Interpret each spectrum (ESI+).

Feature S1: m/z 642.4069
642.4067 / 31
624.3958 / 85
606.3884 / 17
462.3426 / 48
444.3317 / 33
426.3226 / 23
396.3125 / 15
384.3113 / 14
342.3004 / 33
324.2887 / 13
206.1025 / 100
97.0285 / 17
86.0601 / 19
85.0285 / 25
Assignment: C30H60NO13+; most likely C30H59NO13 as [M+H]+. No structure assigned. Retention 274 s.
Assigned peaks: 85.0285 C4H5O2+ | 86.0601 C4H8NO+ | 97.0285 C5H5O2+ | 206.1025 C8H16NO5+ | 324.2887 C20H38NO2+ | 342.3004 C20H40NO3+ | 384.3113 C22H42NO4+ | 444.3317 C24H46NO6+ (C6H14O7 lost) | 462.3426 C24H48NO7+ (C6H12O6 lost) | 606.3884 C30H56NO11+ (2 H2O lost) | 624.3958 C30H58NO12+ (H2O lost) | 642.4067 C30H60NO13+ precursor
Possible structures for C30H59NO13 [M+H]+ (probability): 0.14 CCCCCCCCCCCCCCC(O)C(O)C(N)C(O)C1OC(CO)C(OC2OC(CO)C(O)C(O)C2O)C(O)C1O | 0.08 CCCCCCCCCCCCCCCC(O)C(N)C(O)C1(CO)OC(OC2C(CO)OC(O)C(O)C2O)C(O)C(O)C1O | 0.06 CCCCCCCCCCCCCCC(O)C(O)C(CO)NCC1(O)OCC(O)C(OC2OC(CO)C(O)C(O)C2O)C1O | 0.72 something else

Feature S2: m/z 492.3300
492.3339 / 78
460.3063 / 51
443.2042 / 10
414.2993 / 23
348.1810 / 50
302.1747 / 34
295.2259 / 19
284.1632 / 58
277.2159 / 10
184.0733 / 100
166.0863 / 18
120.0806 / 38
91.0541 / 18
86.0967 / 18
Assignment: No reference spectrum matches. Formula candidates: C28H46NO6+, score 0.39. Mass differences fit CH4O to 460.3063. Low-mass fragments fit 120.0806 C8H10N+, 91.0541 C7H7+, 86.0967 C5H12N+. Retention 281 s.

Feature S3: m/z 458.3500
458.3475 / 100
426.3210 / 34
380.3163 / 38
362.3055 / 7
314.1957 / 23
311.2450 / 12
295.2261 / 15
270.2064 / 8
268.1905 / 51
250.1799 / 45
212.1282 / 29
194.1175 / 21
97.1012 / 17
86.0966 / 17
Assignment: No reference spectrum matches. Formula candidates: C25H48NO6+, score 0.52. If right, neutral C25H47NO6, [M+H]+. If C25H48NO6+: peaks explained: 426.3210 C24H44NO5+, 380.3163 C23H42NO3+, 362.3055 C23H40NO2+, 314.1957 C16H28NO5+, 295.2261 C18H31O3+, 270.2064 C15H28NO3+, 268.1905 C15H26NO3+, 250.1799 C15H24NO2+, 212.1282 C11H18NO3+, 194.1175 C11H16NO2+, 97.1012 C7H13+, 86.0966 C5H12N+. Retention 270 s.

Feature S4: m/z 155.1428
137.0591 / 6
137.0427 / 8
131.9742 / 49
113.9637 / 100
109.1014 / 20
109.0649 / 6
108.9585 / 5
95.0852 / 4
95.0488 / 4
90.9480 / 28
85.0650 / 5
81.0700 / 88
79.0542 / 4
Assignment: C10H19O+; most likely C10H18O as [M+H]+. No structure assigned. Much of the strong signal is not assigned to this ion. Retention 265 s.

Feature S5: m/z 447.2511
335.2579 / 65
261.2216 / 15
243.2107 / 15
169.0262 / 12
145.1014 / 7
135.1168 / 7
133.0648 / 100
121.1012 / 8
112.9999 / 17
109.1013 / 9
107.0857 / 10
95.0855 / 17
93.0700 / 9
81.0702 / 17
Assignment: Tentative composition C22H40O7P+. Retention 271 s.
Assigned peaks: 81.0702 C6H9+ | 93.0700 C7H9+ | 95.0855 C7H11+ | 107.0857 C8H11+ | 109.1013 C8H13+ | 112.9999 CH6O4P+ | 121.1012 C9H13+ | 133.0648 C9H9O+ | 135.1168 C10H15+ | 145.1014 C11H13+ | 169.0262 C4H10O5P+ | 243.2107 C18H27+ | 261.2216 C18H29O+ (C4H11O6P lost) | 335.2579 C21H35O3+ (CH5O4P lost)
Possible structures for C22H39O7P [M+H]+ (probability): 0.17 CCC=CCC=CCC=CCCCCCCCC(=O)OCC(O)COP(=O)(O)OC (in silico) | 0.83 something else

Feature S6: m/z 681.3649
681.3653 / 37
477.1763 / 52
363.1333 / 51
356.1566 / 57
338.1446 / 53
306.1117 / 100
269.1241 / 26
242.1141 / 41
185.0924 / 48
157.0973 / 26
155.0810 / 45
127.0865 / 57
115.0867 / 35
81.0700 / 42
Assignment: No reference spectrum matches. Formula: undetermined. Low-mass fragments fit 115.0867 C5H11N2O+, 81.0700 C6H9+. Retention 264 s.

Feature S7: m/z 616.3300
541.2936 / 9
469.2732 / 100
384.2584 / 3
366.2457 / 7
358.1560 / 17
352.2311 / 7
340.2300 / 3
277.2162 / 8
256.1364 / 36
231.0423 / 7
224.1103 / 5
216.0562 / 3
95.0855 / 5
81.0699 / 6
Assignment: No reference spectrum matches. Formula: undetermined. Low-mass fragments fit 95.0855 C7H11+, 81.0699 C6H9+. Retention 269 s.

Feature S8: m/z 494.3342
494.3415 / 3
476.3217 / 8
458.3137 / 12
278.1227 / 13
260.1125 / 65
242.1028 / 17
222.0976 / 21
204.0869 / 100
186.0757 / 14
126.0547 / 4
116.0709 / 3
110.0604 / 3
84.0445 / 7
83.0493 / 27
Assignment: C24H48NO9+; most likely C24H47NO9 as [M+H]+. No structure assigned. Retention 266 s.
Assigned peaks: 83.0493 C5H7O+ | 84.0445 C4H6NO+ | 126.0547 C6H8NO2+ | 186.0757 C8H12NO4+ | 204.0869 C8H14NO5+ | 222.0976 C8H16NO6+ | 242.1028 C11H16NO5+ | 260.1125 C11H18NO6+ | 278.1227 C11H20NO7+ | 458.3137 C24H44NO7+ (2 H2O lost) | 476.3217 C24H46NO8+ (H2O lost)

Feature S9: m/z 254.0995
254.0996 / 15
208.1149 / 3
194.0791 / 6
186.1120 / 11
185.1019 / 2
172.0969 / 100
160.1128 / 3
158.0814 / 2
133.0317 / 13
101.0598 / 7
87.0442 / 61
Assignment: Tentatively 2-[acetyl(2-acetyloxyethyl)amino]ethyl acetate, CC(=O)OCCN(CCOC(C)=O)C(C)=O (C10H17NO5, [M+Na]+). Retention 265 s.
Assigned peaks: 87.0442 C4H7O2+ (C6H10NNaO3 lost) | 101.0598 C5H9O2+ (C5H8NNaO3 lost) | 172.0969 C8H14NO3+ (C2H3NaO2 lost) | 186.1120 C9H16NO3+ (CHNaO2 lost) | 194.0791 C8H13NNaO3+ (C2H4O2 lost) | 254.0996 C10H17NNaO5+ precursor
Possible structures for C10H17NO5 [M+Na]+ (probability): 0.64 2-[acetyl(2-acetyloxyethyl)amino]ethyl acetate, CC(=O)OCCN(CCOC(C)=O)C(C)=O | 0.36 something else

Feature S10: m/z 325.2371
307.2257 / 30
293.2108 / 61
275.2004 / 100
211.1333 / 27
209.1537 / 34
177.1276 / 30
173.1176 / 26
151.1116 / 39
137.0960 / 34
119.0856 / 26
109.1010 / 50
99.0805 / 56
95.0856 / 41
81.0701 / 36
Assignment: A weak lead: FA 18:3;O2 methyl ester, C19H32O4, [M+H]+. Retention 282 s.
Assigned peaks: 81.0701 C6H9+ | 95.0856 C7H11+ | 99.0805 C6H11O+ | 109.1010 C8H13+ | 119.0856 C9H11+ | 137.0960 C9H13O+ (C10H20O3 lost) | 151.1116 C10H15O+ (C9H18O3 lost) | 173.1176 C9H17O3+ (C10H16O lost) | 177.1276 C12H17O+ (C7H16O3 lost) | 209.1537 C13H21O2+ (C6H12O2 lost) | 211.1333 C12H19O3+ (C7H14O lost) | 275.2004 C18H27O2+ (CH6O2 lost) | 293.2108 C18H29O3+ (CH4O lost) | 307.2257 C19H31O3+ (H2O lost)

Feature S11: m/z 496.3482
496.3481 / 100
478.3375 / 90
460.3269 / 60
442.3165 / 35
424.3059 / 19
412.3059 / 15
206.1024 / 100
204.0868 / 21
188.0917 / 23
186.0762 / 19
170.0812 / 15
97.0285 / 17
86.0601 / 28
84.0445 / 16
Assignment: C24H50NO9+; most likely C24H49NO9 as [M+H]+. No structure assigned. Retention 261 s.
Assigned peaks: 84.0445 C4H6NO+ | 86.0601 C4H8NO+ | 97.0285 C5H5O2+ | 170.0812 C8H12NO3+ | 186.0762 C8H12NO4+ | 188.0917 C8H14NO4+ | 204.0868 C8H14NO5+ | 206.1024 C8H16NO5+ | 412.3059 C23H42NO5+ (CH8O4 lost) | 424.3059 C24H42NO5+ (H8O4 lost) | 442.3165 C24H44NO6+ (3 H2O lost) | 460.3269 C24H46NO7+ (2 H2O lost) | 478.3375 C24H48NO8+ (H2O lost) | 496.3481 C24H50NO9+ precursor

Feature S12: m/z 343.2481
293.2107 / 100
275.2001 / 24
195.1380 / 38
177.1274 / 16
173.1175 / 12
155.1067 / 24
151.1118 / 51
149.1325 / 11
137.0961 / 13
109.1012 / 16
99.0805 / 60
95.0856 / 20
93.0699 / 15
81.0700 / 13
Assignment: A weak lead: FA 18:2;O3 methyl ester, C19H34O5, [M+H]+. Retention 281 s.
Assigned peaks: 81.0700 C6H9+ | 93.0699 C7H9+ | 95.0856 C7H11+ | 99.0805 C6H11O+ | 109.1012 C8H13+ | 137.0961 C9H13O+ | 149.1325 C11H17+ (C8H18O5 lost) | 151.1118 C10H15O+ (C9H20O4 lost) | 155.1067 C9H15O2+ (C10H20O3 lost) | 173.1175 C9H17O3+ (C10H18O2 lost) | 177.1274 C12H17O+ (C7H18O4 lost) | 195.1380 C12H19O2+ (C7H16O3 lost) | 275.2001 C18H27O2+ (CH8O3 lost) | 293.2107 C18H29O3+ (CH6O2 lost)

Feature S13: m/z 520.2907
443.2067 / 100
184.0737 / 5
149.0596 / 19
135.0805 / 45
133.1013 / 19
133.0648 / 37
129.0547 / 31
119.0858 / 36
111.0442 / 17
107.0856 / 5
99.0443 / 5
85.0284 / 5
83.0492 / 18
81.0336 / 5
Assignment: C28H42NO8+; most likely C28H38O8 as [M+NH4]+. No structure assigned. Retention 280 s.
Assigned peaks: 81.0336 C5H5O+ | 83.0492 C5H7O+ | 85.0284 C4H5O2+ | 99.0443 C5H7O2+ | 107.0856 C8H11+ | 111.0442 C6H7O2+ | 119.0858 C9H11+ | 129.0547 C6H9O3+ | 133.0648 C9H9O+ | 133.1013 C10H13+ | 135.0805 C9H11O+ | 149.0596 C9H9O2+ | 443.2067 C25H31O7+ (C3H11NO lost)

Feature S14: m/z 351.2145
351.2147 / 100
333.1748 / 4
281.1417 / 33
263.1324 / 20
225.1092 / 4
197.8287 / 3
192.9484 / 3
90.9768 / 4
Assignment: Tentative composition C20H31O5+. This scan alone may not settle the call. Retention 275 s.

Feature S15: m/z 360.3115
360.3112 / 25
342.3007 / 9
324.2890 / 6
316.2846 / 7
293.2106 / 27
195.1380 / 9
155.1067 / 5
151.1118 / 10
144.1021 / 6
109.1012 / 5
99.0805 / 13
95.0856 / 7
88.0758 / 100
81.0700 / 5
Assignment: Tentative composition C20H42NO4+. Retention 281 s.
Assigned peaks: 81.0700 C6H9+ | 88.0758 C4H10NO+ | 95.0856 C7H11+ | 99.0805 C6H11O+ | 109.1012 C8H13+ | 144.1021 C7H14NO2+ | 151.1118 C10H15O+ | 155.1067 C9H15O2+ | 195.1380 C12H19O2+ (C8H23NO2 lost) | 316.2846 C18H38NO3+ (C2H4O lost) | 324.2890 C20H38NO2+ (2 H2O lost) | 342.3007 C20H40NO3+ (H2O lost) | 360.3112 C20H42NO4+ precursor

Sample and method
Source: Zea mays, Bacillus subtilis
MS platform: Q-Exactive
Preparation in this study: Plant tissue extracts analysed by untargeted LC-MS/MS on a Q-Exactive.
Time: time point T4
Material: seed
Study: Corn Time Laps II
